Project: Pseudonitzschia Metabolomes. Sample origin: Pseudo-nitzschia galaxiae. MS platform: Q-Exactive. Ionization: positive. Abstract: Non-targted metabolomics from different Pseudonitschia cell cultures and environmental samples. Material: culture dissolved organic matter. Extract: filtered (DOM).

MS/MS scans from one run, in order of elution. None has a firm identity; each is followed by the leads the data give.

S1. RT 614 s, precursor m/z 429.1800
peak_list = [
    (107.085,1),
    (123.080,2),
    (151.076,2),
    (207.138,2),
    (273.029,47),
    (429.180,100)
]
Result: By mass alone: 123.080 C8H11O+. Ranked ion formulas (unconfirmed): C18H29N4O6S+ (93% of fragment height).

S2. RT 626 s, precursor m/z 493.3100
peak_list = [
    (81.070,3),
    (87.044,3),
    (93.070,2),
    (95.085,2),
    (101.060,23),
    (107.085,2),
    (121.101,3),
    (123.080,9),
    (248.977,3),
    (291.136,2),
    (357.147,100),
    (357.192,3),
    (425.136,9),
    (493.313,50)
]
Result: By mass alone: 123.080 C8H11O+, 101.060 C5H9O2+.

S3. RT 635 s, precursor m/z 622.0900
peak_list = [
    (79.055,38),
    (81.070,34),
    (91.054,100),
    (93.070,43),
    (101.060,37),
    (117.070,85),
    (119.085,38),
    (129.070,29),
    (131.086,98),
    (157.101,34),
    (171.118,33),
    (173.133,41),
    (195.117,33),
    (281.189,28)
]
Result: By mass alone: 173.133 C13H17+, 171.118 C13H15+, 157.101 C12H13+, 131.086 C10H11+, 129.070 C10H9+, 119.085 C9H11+, 117.070 C9H9+, 101.060 C5H9O2+, 93.070 C7H9+, 91.054 C7H7+, 81.070 C6H9+, 79.055 C6H7+.

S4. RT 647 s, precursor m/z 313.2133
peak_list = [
    (81.070,4,"C6H9+"),
    (83.086,6,"C6H11+"),
    (91.054,13,"C7H7+"),
    (95.086,12,"C7H11+"),
    (107.086,4,"C8H11+"),
    (109.101,11,"C8H13+"),
    (119.085,6,"C9H11+ (loss of C10H19NaO2)"),
    (121.101,6,"C9H13+ (loss of C10H17NaO2)"),
    (149.023,4),
    (159.116,4,"C12H15+ (loss of C7H15NaO2)"),
    (268.263,12),
    (272.259,4),
    (281.190,5),
    (313.213,100,"precursor")
]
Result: C19H30NaO2+; most likely C19H30O2 as [M+Na]+. No structure assigned. Another ion of the same compound would help confirm this. Estimated probability 0.76.

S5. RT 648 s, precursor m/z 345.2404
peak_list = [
    (82.945,1),
    (133.101,3,"C10H13+"),
    (149.096,6,"C10H13O+ (loss of C10H21NaO2)"),
    (157.102,1,"C12H13+ (loss of C8H21NaO3)"),
    (175.112,18,"C12H15O+ (loss of C8H19NaO2)"),
    (176.119,3,"C12H16O+•"),
    (218.167,7,"C15H22O+•"),
    (223.113,2),
    (233.133,3),
    (248.156,1),
    (251.143,4),
    (303.038,1),
    (330.063,4),
    (345.240,100,"precursor")
]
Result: Best ion formula, uncertain: C20H34NaO3+. Estimated probability 0.60.
Chance of each structure for C20H34O3 [M+Na]+: CC1(C)C(O)CCC2(C)C3CCC4CC3(CCC12)CC4(O)CO, p=0.20; Atisane-3beta,16alpha,17-triol, CC1(C)C(O)CCC2(C)C3CC4CCC3(CCC12)CC4(O)CO, p=0.07; CC1(C)CCCC2(C)C1C(O)CC13CC(CCC12)C(O)(CO)C3, p=0.04; something else, p=0.69

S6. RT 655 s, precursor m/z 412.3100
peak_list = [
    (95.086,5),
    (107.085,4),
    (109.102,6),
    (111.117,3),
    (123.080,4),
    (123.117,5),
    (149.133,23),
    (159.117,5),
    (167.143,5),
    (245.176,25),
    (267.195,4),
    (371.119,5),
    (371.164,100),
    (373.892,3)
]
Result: By mass alone: 167.143 C11H19O+, 159.117 C12H15+, 149.133 C11H17+, 109.102 C8H13+, 95.086 C7H11+.

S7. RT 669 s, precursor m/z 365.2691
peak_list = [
    (81.070,10,"C6H9+"),
    (93.070,5,"C7H9+"),
    (95.086,10,"C7H11+"),
    (109.101,18,"C8H13+"),
    (119.085,9,"C9H11+"),
    (121.102,24,"C9H13+"),
    (123.117,9,"C9H15+"),
    (139.113,5,"C9H15O+"),
    (149.096,26,"C10H13O+"),
    (151.111,6,"C10H15O+"),
    (163.112,6,"C11H15O+"),
    (165.128,6,"C11H17O+"),
    (181.122,7,"C11H17O2+ (loss of C11H20O2)"),
    (333.242,100,"C21H33O3+ (loss of CH4O)")
]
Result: C22H37O4+; most likely C22H36O4 as [M+H]+. No structure assigned. Estimated probability 0.72.

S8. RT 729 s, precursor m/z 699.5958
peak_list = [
    (77.006,8,"C2H5OS+"),
    (83.086,11,"C6H11+"),
    (85.101,23,"C6H13+"),
    (89.006,5,"C3H5OS+"),
    (97.101,13,"C7H13+"),
    (105.001,100,"C3H5O2S+"),
    (111.117,8,"C8H15+"),
    (123.011,7,"C3H7O3S+"),
    (125.133,3),
    (357.284,2),
    (429.303,7,"C24H45O4S+"),
    (447.347,7)
]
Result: Best ion formula, uncertain: C42H83O5S+. Estimated probability 0.58.
Chance of each structure for C42H82O5S [M+H]+: octadecyl 3-(3-octadecoxy-3-oxopropyl)sulfinylpropanoate, CCCCCCCCCCCCCCCCCCOC(=O)CCS(=O)CCC(=O)OCCCCCCCCCCCCCCCCCC, p=0.23; CC(C)CCCCCCCCCCCCCCCOC(=O)CC[S+]([O-])CCC(=O)OCCCCCCCCCCCCCCCC(C)C (in silico), p=0.03; something else, p=0.74

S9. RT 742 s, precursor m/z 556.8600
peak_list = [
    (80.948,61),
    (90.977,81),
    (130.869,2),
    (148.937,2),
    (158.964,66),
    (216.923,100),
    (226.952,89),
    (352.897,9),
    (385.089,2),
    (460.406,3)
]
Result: Likely inorganic or metal-containing ion. Estimated probability 0.80.
